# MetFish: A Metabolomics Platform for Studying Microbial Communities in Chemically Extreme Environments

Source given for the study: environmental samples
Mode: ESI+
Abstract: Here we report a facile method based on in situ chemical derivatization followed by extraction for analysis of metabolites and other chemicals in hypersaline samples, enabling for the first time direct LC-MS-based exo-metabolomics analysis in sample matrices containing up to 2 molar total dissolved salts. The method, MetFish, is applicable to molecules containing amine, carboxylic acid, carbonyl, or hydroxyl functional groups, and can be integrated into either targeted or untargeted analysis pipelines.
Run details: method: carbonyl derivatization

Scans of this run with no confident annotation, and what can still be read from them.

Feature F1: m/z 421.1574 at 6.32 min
- major, over 30%: 130.1591 / 157.0886 / 186.0914 [C12H12NO+] / 187.0992 / 202.0322 [C11H8NOS+] / 421.1571 [C24H25N2O3S+ precursor]
- moderate, 5 to 30%: 168.0807 [C12H10N+] / 170.0963 [C12H12N+] / 171.1041 / 172.1123 [C12H14N+] / 173.0834 / 184.0753 [C12H10NO+] / 185.0835 / 203.0383 / 216.0482 [C12H10NOS+] / 250.0532 / 327.1479 [C22H19N2O+ (C2H6O2S lost)] / 342.1723
Annotation?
C24H25N2O3S+; most likely C24H24N2O3S as [M+H]+. No structure assigned. Likely class: Naphthalenes.

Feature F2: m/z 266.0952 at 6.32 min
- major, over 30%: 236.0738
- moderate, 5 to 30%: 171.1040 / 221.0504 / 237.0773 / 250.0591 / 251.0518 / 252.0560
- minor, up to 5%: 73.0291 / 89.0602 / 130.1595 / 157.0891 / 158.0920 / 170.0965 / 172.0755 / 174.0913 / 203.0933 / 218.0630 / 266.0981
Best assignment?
Ion formula probably C12H16N3O2S+.

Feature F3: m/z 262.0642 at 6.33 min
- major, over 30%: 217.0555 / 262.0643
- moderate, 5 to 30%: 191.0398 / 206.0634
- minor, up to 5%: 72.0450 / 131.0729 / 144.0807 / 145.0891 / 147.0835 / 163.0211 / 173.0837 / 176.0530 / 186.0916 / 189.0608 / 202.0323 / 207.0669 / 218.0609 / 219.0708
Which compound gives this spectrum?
Candidate ion formulas, none certain: C12H12N3O2S+ (85% of fragment height). If right, neutral C12H11N3O2S, [M+H]+. Under C12H12N3O2S+: main product ions: 206.0634 C11H12NOS+, 202.0323 C11H8NOS+, 186.0916 C12H12NO+, 163.0211 C9H7OS+. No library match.

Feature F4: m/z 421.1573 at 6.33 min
- major, over 30%: 130.1592 / 171.1043 / 186.0914 [C12H12NO+] / 187.0991 / 202.0320 [C11H8NOS+] / 421.1572 [C24H25N2O3S+ precursor]
- moderate, 5 to 30%: 157.0886 / 168.0808 [C12H10N+] / 170.0966 [C12H12N+] / 172.1120 [C12H14N+] / 173.0831 / 184.0755 [C12H10NO+] / 185.0835 / 216.0479 [C12H10NOS+] / 250.0532 / 327.1488 [C22H19N2O+ (C2H6O2S lost)]
- minor, up to 5%: 171.0679 / 203.0401
Best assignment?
C24H25N2O3S+; most likely C24H24N2O3S as [M+H]+. No structure assigned.

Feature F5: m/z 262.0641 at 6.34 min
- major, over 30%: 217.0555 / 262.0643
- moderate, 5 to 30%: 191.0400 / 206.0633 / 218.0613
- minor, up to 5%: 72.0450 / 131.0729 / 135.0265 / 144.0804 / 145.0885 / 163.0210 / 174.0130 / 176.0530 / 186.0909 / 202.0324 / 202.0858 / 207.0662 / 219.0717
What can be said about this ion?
Candidate ion formulas, none certain: C12H12N3O2S+ (86% of fragment height). If right, neutral C12H11N3O2S, [M+H]+. Under C12H12N3O2S+: fragments: 206.0633 C11H12NOS+, 202.0324 C11H8NOS+, 186.0909 C12H12NO+, 163.0210 C9H7OS+. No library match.

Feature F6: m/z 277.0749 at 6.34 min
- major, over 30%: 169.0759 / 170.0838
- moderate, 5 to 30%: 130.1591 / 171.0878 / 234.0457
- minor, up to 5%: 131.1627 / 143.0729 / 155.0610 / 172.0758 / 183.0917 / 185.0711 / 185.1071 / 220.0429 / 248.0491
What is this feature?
Candidate ion formulas, none certain: C12H13N4O2S+ (84% of fragment height); C14H14ClN2O2+ (79% of fragment height). If right, neutral C12H12N4O2S, [M+H]+. Under C12H13N4O2S+: assigned ions: 172.0758 C11H10NO+, 169.0759 C11H9N2+. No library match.

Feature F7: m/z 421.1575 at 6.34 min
- major, over 30%: 186.0914 [C12H12NO+] / 187.0991 / 202.0320 [C11H8NOS+] / 421.1573 [C24H25N2O3S+ precursor]
- moderate, 5 to 30%: 130.1591 / 157.0885 / 168.0799 [C12H10N+] / 170.0963 [C12H12N+] / 171.1042 / 172.1118 [C12H14N+] / 173.0836 / 184.0764 [C12H10NO+] / 185.0835 / 203.0394 / 216.0476 [C12H10NOS+] / 250.0529 / 327.1490 [C22H19N2O+ (C2H6O2S lost)] / 342.1720
Identity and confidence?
C24H25N2O3S+; most likely C24H24N2O3S as [M+H]+. No structure assigned.

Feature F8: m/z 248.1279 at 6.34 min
- major, over 30%: 230.1175 [C14H16NO2+ (H2O lost)] / 234.0456 / 248.1280 [C14H18NO3+ precursor]
- moderate, 5 to 30%: 172.0755 [C11H10NO+ (C3H8O2 lost)] / 192.0477 / 202.1227 [C13H16NO+ (CH2O2 lost)] / 203.0397 / 231.1214
- minor, up to 5%: 132.0810 / 156.0804 [C11H10N+ (C3H8O3 lost)] / 157.0889 / 169.0754 / 170.0706 / 170.0839 / 184.0867 / 187.0991 / 215.0938 / 233.1044
Which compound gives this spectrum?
Ion formula probably C14H18NO3+.

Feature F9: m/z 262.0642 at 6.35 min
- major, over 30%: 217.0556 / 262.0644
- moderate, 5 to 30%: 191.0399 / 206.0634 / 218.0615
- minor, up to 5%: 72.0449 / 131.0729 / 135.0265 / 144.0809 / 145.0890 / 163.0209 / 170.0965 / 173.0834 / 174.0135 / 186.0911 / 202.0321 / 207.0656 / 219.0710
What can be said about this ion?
Candidate ion formulas, none certain: C12H12N3O2S+ (85% of fragment height). If right, neutral C12H11N3O2S, [M+H]+. Under C12H12N3O2S+: fragments: 206.0634 C11H12NOS+, 202.0321 C11H8NOS+, 186.0911 C12H12NO+, 163.0209 C9H7OS+. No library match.

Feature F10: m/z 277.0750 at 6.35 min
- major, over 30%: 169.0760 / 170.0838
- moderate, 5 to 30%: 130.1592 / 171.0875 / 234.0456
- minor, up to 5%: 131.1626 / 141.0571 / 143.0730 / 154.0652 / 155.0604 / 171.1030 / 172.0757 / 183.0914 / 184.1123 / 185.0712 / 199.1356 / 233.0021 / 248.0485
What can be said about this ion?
Candidate ion formulas, none certain: C12H13N4O2S+ (76% of fragment height). If right, neutral C12H12N4O2S, [M+H]+. Under C12H13N4O2S+: main product ions: 172.0757 C11H10NO+, 169.0760 C11H9N2+. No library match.

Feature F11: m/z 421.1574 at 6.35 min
- major, over 30%: 186.0913 [C12H12NO+] / 187.0992 / 202.0322 [C11H8NOS+] / 421.1575 [C24H25N2O3S+ precursor]
- moderate, 5 to 30%: 130.1591 / 157.0885 / 168.0804 [C12H10N+] / 170.0965 [C12H12N+] / 171.1042 / 172.1122 [C12H14N+] / 173.0841 / 184.0764 [C12H10NO+] / 185.0836 / 203.0392 / 216.0477 [C12H10NOS+] / 250.0534 / 327.1500 [C22H19N2O+ (C2H6O2S lost)] / 342.1713
Best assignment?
C24H25N2O3S+; most likely C24H24N2O3S as [M+H]+. No structure assigned.

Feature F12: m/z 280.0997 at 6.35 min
- major, over 30%: 218.0634 [C12H12NOS+ (C2H6O2 lost)] / 219.0711 / 263.0974
- moderate, 5 to 30%: 264.1007
- minor, up to 5%: 163.0209 / 169.0759 / 170.0832 / 170.0958 / 171.1042 / 174.0137 / 186.0911 / 191.0162 / 204.0480 / 206.0633 / 216.1017 / 220.0743 / 234.0578 [C12H12NO2S+ (C2H6O lost)] / 235.0642
Identity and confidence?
C14H18NO3S+; most likely C14H17NO3S as [M+H]+. No structure assigned. Likely class: Naphthalenes.

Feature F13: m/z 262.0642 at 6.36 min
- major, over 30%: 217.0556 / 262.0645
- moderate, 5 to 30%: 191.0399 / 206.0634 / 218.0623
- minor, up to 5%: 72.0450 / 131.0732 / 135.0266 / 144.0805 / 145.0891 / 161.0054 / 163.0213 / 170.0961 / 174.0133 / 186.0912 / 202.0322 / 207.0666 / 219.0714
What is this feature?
Candidate ion formulas, none certain: C12H12N3O2S+ (91% of fragment height). If right, neutral C12H11N3O2S, [M+H]+. Under C12H12N3O2S+: main product ions: 206.0634 C11H12NOS+, 202.0322 C11H8NOS+, 186.0912 C12H12NO+, 163.0213 C9H7OS+, 144.0805 C10H10N+. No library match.

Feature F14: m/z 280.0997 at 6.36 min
- major, over 30%: 218.0634 [C12H12NOS+ (C2H6O2 lost)] / 219.0710 / 263.0974
- moderate, 5 to 30%: 264.1006
- minor, up to 5%: 170.0832 / 170.0966 / 171.1040 / 174.0134 / 186.0912 / 191.0155 / 204.0480 / 206.0632 / 220.0741 / 234.0582 [C12H12NO2S+ (C2H6O lost)] / 235.0653
Best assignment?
C14H18NO3S+; most likely C14H17NO3S as [M+H]+. No structure assigned. Likely class: Naphthalenes.

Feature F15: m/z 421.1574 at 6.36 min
- major, over 30%: 171.1042 / 186.0913 [C12H12NO+] / 187.0992 / 202.0321 [C11H8NOS+] / 421.1571 [C24H25N2O3S+ precursor]
- moderate, 5 to 30%: 130.1592 / 157.0886 / 168.0807 [C12H10N+] / 170.0963 [C12H12N+] / 171.0674 / 172.1119 [C12H14N+] / 173.0839 / 184.0757 [C12H10NO+] / 185.0833 / 203.0386 / 216.0474 / 250.0532 / 327.1494 [C22H19N2O+ (C2H6O2S lost)]
What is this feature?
C24H25N2O3S+; most likely C24H24N2O3S as [M+H]+. No structure assigned.

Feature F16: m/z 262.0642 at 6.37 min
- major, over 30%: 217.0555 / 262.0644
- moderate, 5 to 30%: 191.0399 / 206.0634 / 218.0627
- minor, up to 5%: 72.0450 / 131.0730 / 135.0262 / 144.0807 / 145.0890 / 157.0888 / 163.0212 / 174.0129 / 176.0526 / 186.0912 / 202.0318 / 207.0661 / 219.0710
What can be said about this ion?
Candidate ion formulas, none certain: C12H12N3O2S+ (92% of fragment height). If right, neutral C12H11N3O2S, [M+H]+. Under C12H12N3O2S+: fragment formulas: 206.0634 C11H12NOS+, 202.0318 C11H8NOS+, 186.0912 C12H12NO+, 163.0212 C9H7OS+. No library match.

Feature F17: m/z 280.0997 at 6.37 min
- major, over 30%: 218.0634 [C12H12NOS+ (C2H6O2 lost)] / 219.0710 / 263.0973
- moderate, 5 to 30%: 264.1009
- minor, up to 5%: 169.0763 / 170.0831 / 170.0968 / 171.1037 / 174.0138 / 186.0915 / 191.0165 / 206.0636 / 220.0745 / 234.0578 [C12H12NO2S+ (C2H6O lost)]
What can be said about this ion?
C14H18NO3S+; most likely C14H17NO3S as [M+H]+. No structure assigned. Likely class: Naphthalenes.

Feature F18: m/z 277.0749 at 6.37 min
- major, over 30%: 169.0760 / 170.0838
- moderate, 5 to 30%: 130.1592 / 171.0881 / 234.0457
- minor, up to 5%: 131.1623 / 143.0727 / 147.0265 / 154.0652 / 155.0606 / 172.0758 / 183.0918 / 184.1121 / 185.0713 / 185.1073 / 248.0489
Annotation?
Candidate ion formulas, none certain: C12H13N4O2S+ (83% of fragment height); C14H14ClN2O2+ (77% of fragment height). If right, neutral C12H12N4O2S, [M+H]+. Under C12H13N4O2S+: assigned ions: 172.0758 C11H10NO+, 169.0760 C11H9N2+. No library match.

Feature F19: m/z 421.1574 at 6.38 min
- major, over 30%: 130.1590 / 171.1041 / 186.0915 [C12H12NO+] / 187.0991 / 202.0322 [C11H8NOS+] / 421.1572 [C24H25N2O3S+ precursor]
- moderate, 5 to 30%: 157.0885 / 168.0805 [C12H10N+] / 170.0964 [C12H12N+] / 171.0674 / 172.1121 [C12H14N+] / 173.0830 / 184.0758 [C12H10NO+] / 185.0833 / 203.0388 / 216.0475 / 250.0531 / 327.1502
Which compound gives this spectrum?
C24H25N2O3S+; most likely C24H24N2O3S as [M+H]+. No structure assigned. Likely class: Naphthalenes.

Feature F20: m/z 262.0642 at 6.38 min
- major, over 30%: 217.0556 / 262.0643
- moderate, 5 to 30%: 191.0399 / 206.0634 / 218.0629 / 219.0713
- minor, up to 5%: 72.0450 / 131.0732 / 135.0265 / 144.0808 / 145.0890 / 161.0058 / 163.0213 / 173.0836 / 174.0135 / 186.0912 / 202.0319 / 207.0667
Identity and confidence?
Candidate ion formulas, none certain: C12H12N3O2S+ (91% of fragment height). If right, neutral C12H11N3O2S, [M+H]+. Under C12H12N3O2S+: main product ions: 206.0634 C11H12NOS+, 202.0319 C11H8NOS+, 186.0912 C12H12NO+, 163.0213 C9H7OS+, 144.0808 C10H10N+. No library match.

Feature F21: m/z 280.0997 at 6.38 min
- major, over 30%: 218.0634 [C12H12NOS+ (C2H6O2 lost)] / 219.0710 / 263.0973
- moderate, 5 to 30%: 264.1004
- minor, up to 5%: 170.0963 / 171.1034 / 174.0135 / 186.0913 / 191.0163 / 204.0478 / 206.0631 / 220.0750 / 234.0581 [C12H12NO2S+ (C2H6O lost)]
Which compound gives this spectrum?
C14H18NO3S+; most likely C14H17NO3S as [M+H]+. No structure assigned. Likely class: Naphthalenes.

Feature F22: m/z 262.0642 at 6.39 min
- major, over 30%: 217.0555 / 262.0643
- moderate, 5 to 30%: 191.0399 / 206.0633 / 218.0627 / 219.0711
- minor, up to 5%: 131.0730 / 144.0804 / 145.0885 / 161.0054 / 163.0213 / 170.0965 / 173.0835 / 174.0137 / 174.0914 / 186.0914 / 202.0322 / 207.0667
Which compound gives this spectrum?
Ion formula probably C12H12N3O2S+. Another ion of the same compound would help confirm this.

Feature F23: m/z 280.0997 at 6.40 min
- major, over 30%: 218.0634 [C12H12NOS+ (C2H6O2 lost)] / 219.0711 / 263.0973
- moderate, 5 to 30%: 264.1007
- minor, up to 5%: 170.0960 / 171.1043 / 174.0135 / 175.0206 / 186.0911 / 191.0167 / 204.0477 / 206.0633 / 220.0744 / 234.0580 [C12H12NO2S+ (C2H6O lost)]
Identity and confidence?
C14H18NO3S+; most likely C14H17NO3S as [M+H]+. No structure assigned. Likely class: Naphthalenes.

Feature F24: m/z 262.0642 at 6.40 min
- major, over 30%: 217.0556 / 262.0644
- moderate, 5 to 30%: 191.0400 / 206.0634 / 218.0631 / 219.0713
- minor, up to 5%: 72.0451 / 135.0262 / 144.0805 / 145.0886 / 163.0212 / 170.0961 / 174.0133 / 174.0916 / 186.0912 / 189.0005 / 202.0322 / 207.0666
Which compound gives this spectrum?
Ion formula probably C12H12N3O2S+. Another ion of the same compound would help confirm this.

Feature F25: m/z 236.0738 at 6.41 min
- major, over 30%: 171.1041 / 221.0504 / 236.0739
- moderate, 5 to 30%: 157.0886 / 190.0861 [C11H12NO2+ (CH2S lost)] / 203.0940
- minor, up to 5%: 132.0808 [C9H10N+ (C3H4O2S lost)] / 156.0811 / 160.0755 [C10H10NO+ (C2H4OS lost)] / 172.0756 [C11H10NO+ (CH4OS lost)] / 172.1076 / 174.0132 / 174.0910 / 175.0986 / 188.0709 / 203.0396 / 218.0624 [C12H12NOS+ (H2O lost)] / 222.0539
Best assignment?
Tentatively 5-(dimethylamino)naphthalene-1-sulfinic acid, CN(C)c1cccc2c(S(=O)O)cccc12 (C12H13NO2S, [M+H]+). Likely class: Naphthalenes.
Candidates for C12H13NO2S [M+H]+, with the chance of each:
- 5-(dimethylamino)naphthalene-1-sulfinic acid, CN(C)c1cccc2c(S(=O)O)cccc12, p=0.54
- none of these, p=0.46
